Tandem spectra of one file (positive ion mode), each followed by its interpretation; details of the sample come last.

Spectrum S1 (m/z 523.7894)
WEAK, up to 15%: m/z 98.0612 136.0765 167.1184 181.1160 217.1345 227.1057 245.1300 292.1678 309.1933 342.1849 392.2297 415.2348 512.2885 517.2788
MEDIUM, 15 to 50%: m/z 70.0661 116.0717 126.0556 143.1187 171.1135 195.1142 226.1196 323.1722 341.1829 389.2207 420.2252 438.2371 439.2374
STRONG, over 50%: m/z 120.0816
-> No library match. No confident formula. Fragments with one fitting formula: 120.0816 C8H10N+, 116.0717 C5H10NO2+, 98.0612 C5H8NO+, 70.0661 C4H8N+. Often a marker: 120.0816 (phenylalanine immonium), 70.0661 (proline immonium); isomers are possible. RT 3.8 min.

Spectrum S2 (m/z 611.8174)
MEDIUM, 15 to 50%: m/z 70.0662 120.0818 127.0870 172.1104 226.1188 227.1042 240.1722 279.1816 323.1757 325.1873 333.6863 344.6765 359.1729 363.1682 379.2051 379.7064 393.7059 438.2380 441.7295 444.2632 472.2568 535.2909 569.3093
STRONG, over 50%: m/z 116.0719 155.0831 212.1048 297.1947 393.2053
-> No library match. No confident formula. Fragments with one fitting formula: 120.0818 C8H10N+, 116.0719 C5H10NO2+, 70.0662 C4H8N+. Often a marker: 120.0818 (phenylalanine immonium), 70.0662 (proline immonium); isomers are possible. RT 3.8 min.

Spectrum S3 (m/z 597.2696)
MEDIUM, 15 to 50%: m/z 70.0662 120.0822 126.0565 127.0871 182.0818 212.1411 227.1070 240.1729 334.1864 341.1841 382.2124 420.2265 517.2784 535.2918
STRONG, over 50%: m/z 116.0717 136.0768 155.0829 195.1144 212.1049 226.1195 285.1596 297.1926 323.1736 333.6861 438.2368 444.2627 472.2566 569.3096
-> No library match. Tentative formulas, best first: C27H42N4O9P+ (score 0.15, explains 89%). Fragments with one fitting formula: 136.0768 C8H10NO+, 126.0565 C6H8NO2+, 120.0822 C8H10N+, 116.0717 C5H10NO2+, 70.0662 C4H8N+. Often a marker: 136.0768 (tyrosine immonium), 120.0822 (phenylalanine immonium), 70.0662 (proline immonium); isomers are possible. RT 3.8 min.

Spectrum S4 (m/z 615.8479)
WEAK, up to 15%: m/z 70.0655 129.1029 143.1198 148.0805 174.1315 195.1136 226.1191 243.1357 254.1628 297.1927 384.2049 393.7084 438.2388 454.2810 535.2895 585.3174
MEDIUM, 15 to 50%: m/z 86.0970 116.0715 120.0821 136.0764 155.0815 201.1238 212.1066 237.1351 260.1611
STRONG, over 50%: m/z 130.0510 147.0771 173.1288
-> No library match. No confident formula. Fragments with one fitting formula: 147.0771 C5H11N2O3+, 130.0510 C5H8NO3+, 120.0821 C8H10N+, 116.0715 C5H10NO2+, 86.0970 C5H12N+, 70.0655 C4H8N+. Often a marker: 120.0821 (phenylalanine immonium), 86.0970 (leucine or isoleucine immonium); isomers are possible. RT 3.9 min.

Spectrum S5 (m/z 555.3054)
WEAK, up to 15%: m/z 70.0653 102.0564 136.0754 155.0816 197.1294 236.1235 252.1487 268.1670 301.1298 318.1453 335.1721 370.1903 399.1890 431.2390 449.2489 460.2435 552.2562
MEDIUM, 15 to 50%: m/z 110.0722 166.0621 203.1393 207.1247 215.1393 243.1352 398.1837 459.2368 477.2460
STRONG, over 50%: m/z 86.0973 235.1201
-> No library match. No confident formula. Fragments with one fitting formula: 102.0564 C4H8NO2+, 86.0973 C5H12N+, 70.0653 C4H8N+. Often a marker: 86.0973 (leucine or isoleucine immonium); isomers are possible. RT 3.9 min.

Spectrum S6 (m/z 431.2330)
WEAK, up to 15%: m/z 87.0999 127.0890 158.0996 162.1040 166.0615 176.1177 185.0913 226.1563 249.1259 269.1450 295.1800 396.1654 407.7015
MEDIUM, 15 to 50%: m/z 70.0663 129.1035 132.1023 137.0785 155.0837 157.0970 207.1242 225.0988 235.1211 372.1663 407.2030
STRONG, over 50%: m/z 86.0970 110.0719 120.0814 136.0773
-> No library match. Tentative formulas, best first: C19H33N6NaO2P+ (score 0.12, explains 85%). Fragments with one fitting formula: 136.0773 C8H10NO+, 129.1035 C6H13N2O+, 120.0814 C8H10N+, 110.0719 C5H8N3+, 86.0970 C5H12N+, 70.0663 C4H8N+. Often a marker: 136.0773 (tyrosine immonium), 120.0814 (phenylalanine immonium), 110.0719 (histidine immonium); isomers are possible. RT 3.9 min.

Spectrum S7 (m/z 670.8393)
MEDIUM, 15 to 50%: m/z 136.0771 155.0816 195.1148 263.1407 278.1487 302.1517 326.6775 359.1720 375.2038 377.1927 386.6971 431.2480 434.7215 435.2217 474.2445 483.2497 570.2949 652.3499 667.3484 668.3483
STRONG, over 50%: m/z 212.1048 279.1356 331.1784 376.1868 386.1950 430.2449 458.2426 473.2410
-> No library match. No confident formula. Fragments with one fitting formula: 136.0771 C8H10NO+. Often a marker: 136.0771 (tyrosine immonium); isomers are possible. RT 3.9 min.

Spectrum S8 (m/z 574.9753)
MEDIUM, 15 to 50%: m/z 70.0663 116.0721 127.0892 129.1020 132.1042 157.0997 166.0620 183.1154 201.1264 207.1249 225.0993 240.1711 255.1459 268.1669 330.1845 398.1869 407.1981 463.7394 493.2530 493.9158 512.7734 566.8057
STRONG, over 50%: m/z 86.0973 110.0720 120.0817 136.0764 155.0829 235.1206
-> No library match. No confident formula. Fragments with one fitting formula: 120.0817 C8H10N+, 116.0721 C5H10NO2+, 86.0973 C5H12N+, 70.0663 C4H8N+. Often a marker: 120.0817 (phenylalanine immonium), 86.0973 (leucine or isoleucine immonium), 70.0663 (proline immonium); isomers are possible. RT 3.9 min.

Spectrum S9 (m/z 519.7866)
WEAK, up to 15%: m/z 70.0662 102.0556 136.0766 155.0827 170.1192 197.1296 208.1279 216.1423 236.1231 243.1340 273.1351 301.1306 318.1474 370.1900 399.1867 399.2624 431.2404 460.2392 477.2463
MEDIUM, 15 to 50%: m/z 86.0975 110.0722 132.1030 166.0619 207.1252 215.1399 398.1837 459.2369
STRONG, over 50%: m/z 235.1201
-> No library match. No confident formula. Fragments with one fitting formula: 170.1192 C9H16NO2+, 136.0766 C8H10NO+, 132.1030 C6H14NO2+, 102.0556 C4H8NO2+, 86.0975 C5H12N+, 70.0662 C4H8N+. Often a marker: 86.0975 (leucine or isoleucine immonium); isomers are possible. RT 3.9 min.

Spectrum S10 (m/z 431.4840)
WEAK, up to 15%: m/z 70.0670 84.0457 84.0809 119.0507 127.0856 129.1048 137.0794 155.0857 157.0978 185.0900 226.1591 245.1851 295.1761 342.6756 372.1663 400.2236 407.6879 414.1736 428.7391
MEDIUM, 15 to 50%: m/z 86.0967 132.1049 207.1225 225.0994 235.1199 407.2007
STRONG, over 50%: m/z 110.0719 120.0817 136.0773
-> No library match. No confident formula. Fragments with one fitting formula: 136.0773 C8H10NO+, 120.0817 C8H10N+, 86.0967 C5H12N+, 84.0809 C5H10N+, 84.0457 C4H6NO+. Often a marker: 136.0773 (tyrosine immonium), 120.0817 (phenylalanine immonium), 86.0967 (leucine or isoleucine immonium); isomers are possible. RT 3.9 min.

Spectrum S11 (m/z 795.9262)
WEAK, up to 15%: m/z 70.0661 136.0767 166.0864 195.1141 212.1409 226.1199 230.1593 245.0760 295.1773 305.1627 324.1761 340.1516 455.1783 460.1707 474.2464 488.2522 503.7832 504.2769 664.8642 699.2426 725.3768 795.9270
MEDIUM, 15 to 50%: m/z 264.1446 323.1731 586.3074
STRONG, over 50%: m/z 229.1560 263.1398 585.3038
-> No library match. No confident formula. Fragments with one fitting formula: 136.0767 C8H10NO+, 70.0661 C4H8N+. RT 3.9 min.

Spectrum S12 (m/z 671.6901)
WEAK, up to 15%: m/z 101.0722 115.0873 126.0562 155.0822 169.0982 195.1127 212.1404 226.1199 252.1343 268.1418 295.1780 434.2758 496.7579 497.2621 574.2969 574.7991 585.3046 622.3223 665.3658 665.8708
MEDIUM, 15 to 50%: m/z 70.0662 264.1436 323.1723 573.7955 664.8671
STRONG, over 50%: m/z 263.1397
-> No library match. No confident formula. Fragments with one fitting formula: 115.0873 C5H11N2O+, 101.0722 C4H9N2O+, 70.0662 C4H8N+. Often a marker: 70.0662 (proline immonium); isomers are possible. RT 3.9 min.

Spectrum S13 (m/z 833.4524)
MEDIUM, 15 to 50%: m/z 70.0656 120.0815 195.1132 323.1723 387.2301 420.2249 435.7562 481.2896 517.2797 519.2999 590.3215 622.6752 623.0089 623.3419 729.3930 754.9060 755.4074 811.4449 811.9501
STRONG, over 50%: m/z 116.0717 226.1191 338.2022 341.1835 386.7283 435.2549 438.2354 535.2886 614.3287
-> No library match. No confident formula. Mass differences fit C6H6 to 755.4074. Fragments with one fitting formula: 120.0815 C8H10N+, 116.0717 C5H10NO2+, 70.0656 C4H8N+. Often a marker: 120.0815 (phenylalanine immonium), 70.0656 (proline immonium); isomers are possible. RT 4.0 min.

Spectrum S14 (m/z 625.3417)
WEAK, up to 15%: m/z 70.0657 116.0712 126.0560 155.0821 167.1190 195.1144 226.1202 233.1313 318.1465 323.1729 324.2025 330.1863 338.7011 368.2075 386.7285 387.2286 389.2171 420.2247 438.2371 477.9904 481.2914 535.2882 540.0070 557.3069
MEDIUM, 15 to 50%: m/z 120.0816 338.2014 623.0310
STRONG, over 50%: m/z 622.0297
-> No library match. No confident formula. Fragments with one fitting formula: 126.0560 C6H8NO2+, 120.0816 C8H10N+, 116.0712 C5H10NO2+, 70.0657 C4H8N+. Often a marker: 120.0816 (phenylalanine immonium); isomers are possible. RT 4.0 min.

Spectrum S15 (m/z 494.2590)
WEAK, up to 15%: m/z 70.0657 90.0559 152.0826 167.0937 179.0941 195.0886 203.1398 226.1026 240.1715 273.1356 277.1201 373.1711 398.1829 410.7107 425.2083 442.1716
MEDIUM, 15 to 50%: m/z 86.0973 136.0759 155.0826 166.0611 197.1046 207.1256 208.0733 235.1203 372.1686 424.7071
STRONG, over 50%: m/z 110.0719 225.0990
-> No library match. No confident formula. Fragments with one fitting formula: 152.0826 C7H10N3O+, 90.0559 C3H8NO2+, 86.0973 C5H12N+, 70.0657 C4H8N+. Often a marker: 86.0973 (leucine or isoleucine immonium); isomers are possible. RT 4.0 min.

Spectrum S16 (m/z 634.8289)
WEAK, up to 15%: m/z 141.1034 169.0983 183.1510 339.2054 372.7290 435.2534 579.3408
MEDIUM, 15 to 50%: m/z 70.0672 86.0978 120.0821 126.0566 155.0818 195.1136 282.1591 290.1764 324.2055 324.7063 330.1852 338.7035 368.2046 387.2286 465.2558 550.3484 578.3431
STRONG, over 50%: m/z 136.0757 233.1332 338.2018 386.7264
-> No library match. No confident formula. Fragments with one fitting formula: 141.1034 C7H13N2O+, 126.0566 C6H8NO2+, 120.0821 C8H10N+, 86.0978 C5H12N+. Often a marker: 120.0821 (phenylalanine immonium), 86.0978 (leucine or isoleucine immonium); isomers are possible. RT 4.0 min.

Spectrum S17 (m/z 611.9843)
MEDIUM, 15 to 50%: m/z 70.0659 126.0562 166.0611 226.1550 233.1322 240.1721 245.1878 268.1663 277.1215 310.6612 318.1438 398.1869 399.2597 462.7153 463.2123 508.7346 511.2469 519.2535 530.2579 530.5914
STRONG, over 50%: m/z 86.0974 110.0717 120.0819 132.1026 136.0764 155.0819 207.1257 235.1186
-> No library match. No confident formula. Fragments with one fitting formula: 126.0562 C6H8NO2+, 120.0819 C8H10N+, 110.0717 C5H8N3+, 86.0974 C5H12N+, 70.0659 C4H8N+. Often a marker: 120.0819 (phenylalanine immonium), 110.0717 (histidine immonium), 86.0974 (leucine or isoleucine immonium); isomers are possible. RT 4.0 min.

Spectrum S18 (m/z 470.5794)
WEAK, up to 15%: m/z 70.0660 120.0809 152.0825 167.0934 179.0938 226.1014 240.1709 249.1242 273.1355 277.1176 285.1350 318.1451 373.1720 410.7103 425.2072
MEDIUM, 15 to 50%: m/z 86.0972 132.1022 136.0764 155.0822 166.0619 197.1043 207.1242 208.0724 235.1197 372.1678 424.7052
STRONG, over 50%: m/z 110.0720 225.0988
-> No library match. No confident formula. Fragments with one fitting formula: 152.0825 C7H10N3O+, 120.0809 C8H10N+, 86.0972 C5H12N+, 70.0660 C4H8N+. Often a marker: 86.0972 (leucine or isoleucine immonium); isomers are possible. RT 4.0 min.

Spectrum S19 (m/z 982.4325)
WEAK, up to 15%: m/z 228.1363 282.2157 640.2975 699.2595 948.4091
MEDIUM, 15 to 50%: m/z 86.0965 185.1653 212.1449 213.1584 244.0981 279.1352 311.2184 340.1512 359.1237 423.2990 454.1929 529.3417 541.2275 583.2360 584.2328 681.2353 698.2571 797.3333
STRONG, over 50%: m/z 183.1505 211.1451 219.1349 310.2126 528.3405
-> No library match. No confident formula. Fragments with one fitting formula: 86.0965 C5H12N+. Often a marker: 86.0965 (leucine or isoleucine immonium); isomers are possible. RT 4.0 min.

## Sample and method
Organism: Homo sapiens
Mass spectrometer: maXis
Study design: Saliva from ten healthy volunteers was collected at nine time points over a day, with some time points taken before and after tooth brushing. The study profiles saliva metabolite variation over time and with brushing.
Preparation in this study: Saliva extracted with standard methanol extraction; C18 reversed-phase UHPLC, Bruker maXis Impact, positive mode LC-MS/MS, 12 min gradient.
Time: time point 6
Material: saliva
Extract: methanol
Title: SEED - Saliva Metabolomics
Accession: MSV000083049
